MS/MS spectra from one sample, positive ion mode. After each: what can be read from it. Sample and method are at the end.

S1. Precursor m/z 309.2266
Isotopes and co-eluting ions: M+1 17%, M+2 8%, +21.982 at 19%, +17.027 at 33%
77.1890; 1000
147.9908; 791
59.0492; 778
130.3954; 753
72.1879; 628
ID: Composition C15H33O6+; not identified further. A better scan would help confirm this. Much of the strong signal is not assigned to this ion. Elutes at 852 s. Energy setting: 50.

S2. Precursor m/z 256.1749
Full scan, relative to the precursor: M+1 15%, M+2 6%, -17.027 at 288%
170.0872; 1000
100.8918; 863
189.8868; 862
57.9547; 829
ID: Best ion formula, uncertain: C10H26NO6+. Another ion of the same compound would help confirm this. Much of the strong signal is not assigned to this ion. Elutes at 853 s. Energy setting: 50.

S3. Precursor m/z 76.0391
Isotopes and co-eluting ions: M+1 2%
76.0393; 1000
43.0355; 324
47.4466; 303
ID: Best ion formula, uncertain: C2H6NO2+. A better scan would help confirm this. Elutes at 854 s. Energy setting: 50.

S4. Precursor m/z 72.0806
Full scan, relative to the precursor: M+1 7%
72.0808; 1000 C4H10N+ precursor
55.0543; 306 C4H7+ loss of NH3
44.0495; 176 C2H6N+ loss of C2H4
54.3010; 112
41.3901; 90
42.6986; 89
40.4894; 81
41.6163; 79
ID: Likely formula C4H9N ([M+H]+, ion C4H10N+). Elutes at 853 s. Energy setting: 50.
Structure candidates for C4H9N [M+H]+, most likely first: 18% Pyrrolidine, C1CCNC1; 3% butan-1-imine, CCCC=N; 79% not listed

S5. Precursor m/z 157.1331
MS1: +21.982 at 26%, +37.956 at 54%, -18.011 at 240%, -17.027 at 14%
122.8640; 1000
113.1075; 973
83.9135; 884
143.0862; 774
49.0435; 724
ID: Composition C8H17N2O+; not identified further. A better scan would help confirm this. Much of the strong signal is not assigned to this ion. Elutes at 854 s. Energy setting: 50.

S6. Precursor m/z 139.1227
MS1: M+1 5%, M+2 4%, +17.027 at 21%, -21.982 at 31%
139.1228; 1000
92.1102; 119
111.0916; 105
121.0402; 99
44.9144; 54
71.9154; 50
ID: Composition C8H15N2+; not identified further. A better scan would help confirm this. Elutes at 854 s. Energy setting: 50.

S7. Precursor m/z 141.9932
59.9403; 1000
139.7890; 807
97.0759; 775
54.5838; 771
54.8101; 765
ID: Reads as inorganic or metal-containing ion. A better scan would help confirm this. The spectrum may be mixed. Elutes at 854 s. Energy setting: 50.

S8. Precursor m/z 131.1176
131.1175; 1000 C6H15N2O+ precursor
57.0699; 215 C4H9+ loss of C2H6N2O
60.0291; 184
56.0498; 175 C3H6N+ loss of C3H9NO
101.0982; 170
ID: Likely formula C6H14N2O ([M+H]+, ion C6H15N2O+). The spectrum may be mixed. Elutes at 855 s. Energy setting: 50.

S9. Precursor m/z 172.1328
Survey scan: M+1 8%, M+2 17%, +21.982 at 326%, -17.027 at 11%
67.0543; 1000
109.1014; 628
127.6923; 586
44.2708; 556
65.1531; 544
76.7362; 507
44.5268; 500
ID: Composition C9H18NO2+; not identified further. Much of the strong signal is not assigned to this ion. Elutes at 856 s. Energy setting: 50.

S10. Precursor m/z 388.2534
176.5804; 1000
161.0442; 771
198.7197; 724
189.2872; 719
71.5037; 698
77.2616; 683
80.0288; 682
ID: Best ion formula, uncertain: C16H38NO9+. A better scan would help confirm this. Much of the strong signal is not assigned to this ion. The spectrum may be mixed. Elutes at 856 s. Energy setting: 50.

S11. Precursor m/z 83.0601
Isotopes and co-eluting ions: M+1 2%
42.0338; 1000 C2H4N+ loss of C2H3N
83.0603; 364 C4H7N2+ precursor
68.5259; 41
66.9465; 39
ID: Composition C4H7N2+; not identified further. A better scan would help confirm this. Elutes at 855 s. Energy setting: 50.

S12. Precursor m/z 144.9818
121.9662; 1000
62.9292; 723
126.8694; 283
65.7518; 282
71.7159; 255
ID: Reads as inorganic or metal-containing ion. A better scan would help confirm this. The spectrum may be mixed. Elutes at 855 s. Energy setting: 50.

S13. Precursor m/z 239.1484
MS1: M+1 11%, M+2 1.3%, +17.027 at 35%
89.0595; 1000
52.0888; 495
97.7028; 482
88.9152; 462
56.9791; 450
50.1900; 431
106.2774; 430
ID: Composition C10H23O6+; not identified further. Much of the strong signal is not assigned to this ion. Elutes at 853 s. Energy setting: 50.

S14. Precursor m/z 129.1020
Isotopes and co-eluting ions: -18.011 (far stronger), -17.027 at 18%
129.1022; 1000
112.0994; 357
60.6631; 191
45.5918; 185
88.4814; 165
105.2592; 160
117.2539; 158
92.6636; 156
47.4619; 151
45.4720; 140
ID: Composition C6H13N2O+; not identified further. A better scan would help confirm this. Elutes at 857 s. Energy setting: 50.

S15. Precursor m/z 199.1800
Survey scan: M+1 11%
74.0965; 1000 C4H12N+
100.0755; 220 C5H10NO+ loss of C6H13N
199.1793; 204 C11H23N2O+ precursor
77.3112; 192
95.1346; 165
108.4013; 149
ID: Likely formula C11H22N2O ([M+H]+, ion C11H23N2O+). Elutes at 853 s. Energy setting: 50.
Structure candidates for C11H22N2O [M+H]+, most likely first: 22% 3-cyclohexyl-1,1-diethylurea, CCN(CC)C(=O)NC1CCCCC1; 78% not listed

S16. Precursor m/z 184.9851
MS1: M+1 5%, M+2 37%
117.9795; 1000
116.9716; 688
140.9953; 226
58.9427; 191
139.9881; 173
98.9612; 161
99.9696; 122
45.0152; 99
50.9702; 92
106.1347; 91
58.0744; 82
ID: Reads as inorganic or metal-containing ion. Elutes at 854 s. Energy setting: 50.

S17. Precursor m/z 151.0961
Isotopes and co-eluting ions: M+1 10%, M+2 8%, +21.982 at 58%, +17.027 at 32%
45.0335; 1000 C2H5O+
50.4238; 276
119.0393; 267
ID: Likely formula C6H14O4 ([M+H]+, ion C6H15O4+). A better scan would help confirm this. Elutes at 853 s. Energy setting: 50.
Structure candidates for C6H14O4 [M+H]+, most likely first: 48% Triethylene glycol, OCCOCCOCCO; 52% not listed

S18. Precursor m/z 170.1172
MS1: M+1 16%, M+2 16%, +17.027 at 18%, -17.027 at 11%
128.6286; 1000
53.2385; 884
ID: Best ion formula, uncertain: C9H16NO2+. A better scan would help confirm this. Much of the strong signal is not assigned to this ion. Elutes at 857 s. Energy setting: 50.

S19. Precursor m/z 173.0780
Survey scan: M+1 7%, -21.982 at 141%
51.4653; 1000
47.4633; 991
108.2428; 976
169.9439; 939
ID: Composition C6H14NaO4+; not identified further. Another ion of the same compound would help confirm this. Much of the strong signal is not assigned to this ion. Elutes at 854 s. Energy setting: 50.

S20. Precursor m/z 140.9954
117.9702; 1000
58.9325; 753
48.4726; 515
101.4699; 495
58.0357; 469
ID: Reads as inorganic or metal-containing ion. A better scan would help confirm this. The spectrum may be mixed. Elutes at 854 s. Energy setting: 50.

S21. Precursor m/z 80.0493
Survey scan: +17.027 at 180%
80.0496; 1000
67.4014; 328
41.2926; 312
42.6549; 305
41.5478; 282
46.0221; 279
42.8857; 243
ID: Composition C5H6N+; not identified further. Possibly formed in the source. Much of the strong signal is not assigned to this ion. Elutes at 856 s. Energy setting: 50.

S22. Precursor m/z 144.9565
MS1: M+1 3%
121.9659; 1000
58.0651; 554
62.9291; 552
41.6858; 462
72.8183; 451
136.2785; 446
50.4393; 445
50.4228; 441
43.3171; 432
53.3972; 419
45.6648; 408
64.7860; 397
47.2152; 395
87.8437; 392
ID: Reads as inorganic or metal-containing ion. Elutes at 857 s. Energy setting: 50.

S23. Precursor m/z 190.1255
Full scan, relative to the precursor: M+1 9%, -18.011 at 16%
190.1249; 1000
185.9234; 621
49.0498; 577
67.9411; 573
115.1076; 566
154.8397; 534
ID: Composition C9H20NOS+; not identified further. A better scan would help confirm this. Much of the strong signal is not assigned to this ion. Elutes at 853 s. Energy setting: 50.

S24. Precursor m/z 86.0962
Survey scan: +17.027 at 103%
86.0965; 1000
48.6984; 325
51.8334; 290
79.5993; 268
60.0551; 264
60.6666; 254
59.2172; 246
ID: Composition C5H12N+; not identified further. A better scan would help confirm this. Much of the strong signal is not assigned to this ion. Elutes at 856 s. Energy setting: 50.

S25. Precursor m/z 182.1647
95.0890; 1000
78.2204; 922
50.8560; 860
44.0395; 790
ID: Best ion formula, uncertain: C10H20N3+. A better scan would help confirm this. Much of the strong signal is not assigned to this ion. The spectrum may be mixed. Elutes at 852 s. Energy setting: 50.

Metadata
Mass spectrometer: Thermo Orbitrap Exploris 240
Sample metadata: run type: blank
Project: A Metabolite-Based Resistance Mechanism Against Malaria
